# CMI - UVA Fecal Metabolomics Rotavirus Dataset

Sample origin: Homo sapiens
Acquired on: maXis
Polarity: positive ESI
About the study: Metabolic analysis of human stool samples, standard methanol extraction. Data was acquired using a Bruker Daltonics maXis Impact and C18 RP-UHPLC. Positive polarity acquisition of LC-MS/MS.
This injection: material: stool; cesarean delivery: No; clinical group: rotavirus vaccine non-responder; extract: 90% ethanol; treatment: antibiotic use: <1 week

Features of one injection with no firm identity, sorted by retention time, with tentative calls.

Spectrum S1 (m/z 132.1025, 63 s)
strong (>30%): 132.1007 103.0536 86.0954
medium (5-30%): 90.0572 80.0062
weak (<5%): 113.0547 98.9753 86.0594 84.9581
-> The ion is C6H14NO2+. This scan alone may not settle the call.

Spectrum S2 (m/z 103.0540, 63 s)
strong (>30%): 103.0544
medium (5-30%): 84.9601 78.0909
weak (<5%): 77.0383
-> Best ion formula, uncertain: C8H7+. This scan alone may not settle the call.

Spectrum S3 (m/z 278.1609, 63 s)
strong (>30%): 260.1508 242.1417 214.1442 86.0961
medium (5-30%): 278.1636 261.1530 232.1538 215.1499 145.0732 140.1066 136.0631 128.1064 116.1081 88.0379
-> Neutral losses: H2O to 260.1508, CH2O2 to 232.1538, CH2O2 + H2O to 214.1442. C12H24NO6+; most likely C12H23NO6 as [M+H]+. No structure assigned.

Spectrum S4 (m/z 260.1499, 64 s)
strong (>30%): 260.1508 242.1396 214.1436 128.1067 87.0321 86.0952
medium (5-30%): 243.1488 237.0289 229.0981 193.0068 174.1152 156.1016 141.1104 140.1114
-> Neutral losses: H2O to 242.1396, CH2O2 to 214.1436, C5H8O4 to 128.1067. The ion is C12H22NO5+.

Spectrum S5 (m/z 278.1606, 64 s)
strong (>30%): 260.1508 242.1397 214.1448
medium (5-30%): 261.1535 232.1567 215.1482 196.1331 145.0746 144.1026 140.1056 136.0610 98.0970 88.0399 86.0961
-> Neutral losses: H2O to 260.1508, 2 H2O to 242.1397, CH2O2 + H2O to 214.1448, C6H12O6 to 98.0970. C12H24NO6+; most likely C12H23NO6 as [M+H]+. No structure assigned.

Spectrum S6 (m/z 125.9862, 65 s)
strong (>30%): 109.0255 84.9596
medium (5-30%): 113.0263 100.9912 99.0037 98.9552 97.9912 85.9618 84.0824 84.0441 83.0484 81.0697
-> Reads as inorganic or metal-containing ion. Estimated probability 0.80.

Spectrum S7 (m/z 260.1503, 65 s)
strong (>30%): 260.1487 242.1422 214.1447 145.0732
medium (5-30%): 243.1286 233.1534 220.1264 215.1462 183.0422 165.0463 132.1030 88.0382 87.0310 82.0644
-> Neutral losses: CH2O2 to 214.1447. Peaks explained: 214.1447 C11H20NO3+, 132.1030 C6H14NO2+. The ion is C12H22NO5+.

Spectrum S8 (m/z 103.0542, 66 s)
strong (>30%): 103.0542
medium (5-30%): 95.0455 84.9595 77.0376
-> The ion is C8H7+. This scan alone may not settle the call.

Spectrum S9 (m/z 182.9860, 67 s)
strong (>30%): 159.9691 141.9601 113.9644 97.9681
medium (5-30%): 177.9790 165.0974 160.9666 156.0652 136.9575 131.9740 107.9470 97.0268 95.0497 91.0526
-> Reads as inorganic or metal-containing ion. Estimated probability 0.65.

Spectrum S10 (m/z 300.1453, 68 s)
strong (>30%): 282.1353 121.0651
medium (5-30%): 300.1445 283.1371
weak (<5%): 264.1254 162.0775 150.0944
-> Neutral losses: H2O to 282.1353. The ion is C14H22NO6+.

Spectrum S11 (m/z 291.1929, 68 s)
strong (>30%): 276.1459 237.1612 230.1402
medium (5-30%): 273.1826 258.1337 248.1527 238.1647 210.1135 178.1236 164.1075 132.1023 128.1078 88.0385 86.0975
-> Neutral losses: 3 H2O to 237.1612. The ion is C13H27N2O5+. This scan alone may not settle the call.

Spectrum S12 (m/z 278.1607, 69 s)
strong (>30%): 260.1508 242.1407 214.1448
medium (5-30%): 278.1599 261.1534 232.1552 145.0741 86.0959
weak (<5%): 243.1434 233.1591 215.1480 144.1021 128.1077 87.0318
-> Neutral losses: H2O to 260.1508, CH2O2 to 232.1552, CH2O2 + H2O to 214.1448. Assigned ions: 232.1552 C11H22NO4+, 214.1448 C11H20NO3+. C12H24NO6+; most likely C12H23NO6 as [M+H]+. No structure assigned.

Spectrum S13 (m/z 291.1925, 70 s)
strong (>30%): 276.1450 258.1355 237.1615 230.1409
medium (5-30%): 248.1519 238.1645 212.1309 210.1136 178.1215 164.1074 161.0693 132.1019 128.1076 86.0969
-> Neutral losses: 3 H2O to 237.1615. Best ion formula, uncertain: C13H27N2O5+. This scan alone may not settle the call.

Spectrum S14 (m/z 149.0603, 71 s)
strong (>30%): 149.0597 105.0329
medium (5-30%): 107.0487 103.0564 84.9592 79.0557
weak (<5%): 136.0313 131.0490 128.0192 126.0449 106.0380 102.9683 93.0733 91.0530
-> Neutral losses: H2O to 131.0490, C2H2O to 107.0487. Fragments: 131.0490 C9H7O+, 107.0487 C7H7O+, 105.0329 C7H5O+. C9H9O2+; most likely C9H8O2 as [M+H]+. No structure assigned. Estimated probability 0.83.
Candidates for C9H8O2 [M+H]+, with the chance of each: 0.06 Cinnamic acid, O=C(O)C=Cc1ccccc1 | 0.05 3-phenyloxirane-2-carbaldehyde, O=CC1OC1c1ccccc1 | 0.89 something else

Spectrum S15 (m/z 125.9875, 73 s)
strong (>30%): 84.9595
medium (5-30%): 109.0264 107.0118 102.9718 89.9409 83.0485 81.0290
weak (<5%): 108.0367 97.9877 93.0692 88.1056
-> Reads as inorganic or metal-containing ion. Estimated probability 0.80.

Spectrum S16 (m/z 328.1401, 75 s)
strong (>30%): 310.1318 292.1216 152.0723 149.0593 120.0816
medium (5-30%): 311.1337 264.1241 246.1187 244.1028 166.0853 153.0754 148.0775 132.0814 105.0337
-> Neutral losses: CH2O2 + H2O to 264.1241. Fragment formulas: 264.1241 C14H18NO4+, 149.0593 C9H9O2+, 132.0814 C9H10N+, 120.0816 C8H10N+, 105.0337 C7H5O+. C15H22NO7+; most likely C15H21NO7 as [M+H]+. No structure assigned.

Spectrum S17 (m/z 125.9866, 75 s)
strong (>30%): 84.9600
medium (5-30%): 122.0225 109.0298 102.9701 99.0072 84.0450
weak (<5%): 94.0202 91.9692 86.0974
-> Likely calcium adduct ion: CaC3H4NO2+. Estimated probability 0.65.

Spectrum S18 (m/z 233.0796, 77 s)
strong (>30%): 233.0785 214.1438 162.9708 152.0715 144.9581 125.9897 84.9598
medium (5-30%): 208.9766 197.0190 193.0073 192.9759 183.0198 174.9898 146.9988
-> No confident match or formula.

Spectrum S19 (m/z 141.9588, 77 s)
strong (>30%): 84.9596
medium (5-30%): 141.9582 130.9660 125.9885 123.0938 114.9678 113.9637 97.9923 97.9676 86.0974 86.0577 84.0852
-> Neutral losses: CO to 113.9637, CO2 to 97.9676.

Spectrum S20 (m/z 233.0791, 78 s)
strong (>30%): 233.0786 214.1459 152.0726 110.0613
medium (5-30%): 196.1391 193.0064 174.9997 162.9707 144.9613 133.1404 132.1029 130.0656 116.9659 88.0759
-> Best ion formula, uncertain: C11H14NaO4+. This ion alone may not settle the call. Some main peaks are unassigned, so the spectrum may be mixed.

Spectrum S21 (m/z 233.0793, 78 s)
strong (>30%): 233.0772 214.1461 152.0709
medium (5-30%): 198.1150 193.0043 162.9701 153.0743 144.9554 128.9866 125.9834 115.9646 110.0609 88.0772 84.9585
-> Low-mass fragments fit 152.0709 C8H10NO2+.

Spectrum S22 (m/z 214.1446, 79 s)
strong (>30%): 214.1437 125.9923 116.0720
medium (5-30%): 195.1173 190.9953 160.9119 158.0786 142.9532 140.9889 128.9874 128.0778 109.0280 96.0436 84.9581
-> Best ion formula, uncertain: C11H20NO3+. Some main peaks are unassigned, so the spectrum may be mixed.

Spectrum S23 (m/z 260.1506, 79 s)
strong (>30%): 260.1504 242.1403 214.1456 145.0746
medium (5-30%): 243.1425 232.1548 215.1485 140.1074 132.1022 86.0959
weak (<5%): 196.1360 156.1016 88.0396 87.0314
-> Neutral losses: H2O to 242.1403, CO to 232.1548, CH2O2 to 214.1456. The ion is C12H22NO5+. This scan alone may not settle the call.

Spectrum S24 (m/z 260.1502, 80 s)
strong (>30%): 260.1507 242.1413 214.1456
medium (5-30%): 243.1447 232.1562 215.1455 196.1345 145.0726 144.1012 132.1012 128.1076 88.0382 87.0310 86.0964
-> Neutral losses: CH2O2 + H2O to 196.1345, C5H8O4 to 128.1076. The ion is C12H22NO5+. This scan alone may not settle the call.

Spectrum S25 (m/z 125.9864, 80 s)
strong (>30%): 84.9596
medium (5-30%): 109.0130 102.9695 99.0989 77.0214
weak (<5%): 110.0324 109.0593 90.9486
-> Likely calcium adduct ion: CaC3H4NO2+. Estimated probability 0.65.

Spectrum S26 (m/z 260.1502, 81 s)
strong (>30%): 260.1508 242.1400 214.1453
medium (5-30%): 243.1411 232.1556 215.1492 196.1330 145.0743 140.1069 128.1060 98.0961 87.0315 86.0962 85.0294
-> Neutral losses: H2O to 242.1400, CO to 232.1556, CH2O2 to 214.1453, CH2O2 + H2O to 196.1330. Peaks explained: 242.1400 C12H20NO4+, 232.1556 C11H22NO4+, 86.0962 C5H12N+. The ion is C12H22NO5+. Class: Carboxylic acids and derivatives. Estimated probability 0.98.

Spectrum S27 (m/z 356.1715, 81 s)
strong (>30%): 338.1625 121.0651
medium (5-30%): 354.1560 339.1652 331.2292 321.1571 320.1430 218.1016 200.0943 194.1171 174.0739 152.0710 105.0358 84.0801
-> Neutral losses: C6H10O5 to 194.1171. Fragment formulas: 152.0710 C8H10NO2+, 121.0651 C8H9O+. Best ion formula, uncertain: C17H26NO7+.

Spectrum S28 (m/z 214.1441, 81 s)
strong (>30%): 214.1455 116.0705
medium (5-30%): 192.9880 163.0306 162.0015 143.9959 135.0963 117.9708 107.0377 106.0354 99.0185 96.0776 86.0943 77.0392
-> Assigned ions: 116.0705 C5H10NO2+, 77.0392 C6H5+. Best ion formula, uncertain: C11H20NO3+.

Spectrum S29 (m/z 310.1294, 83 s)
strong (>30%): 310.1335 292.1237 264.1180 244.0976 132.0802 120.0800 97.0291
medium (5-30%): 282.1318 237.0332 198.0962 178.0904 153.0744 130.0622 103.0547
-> Low-mass fragments fit 103.0547 C8H7+, 97.0291 C5H5O2+.
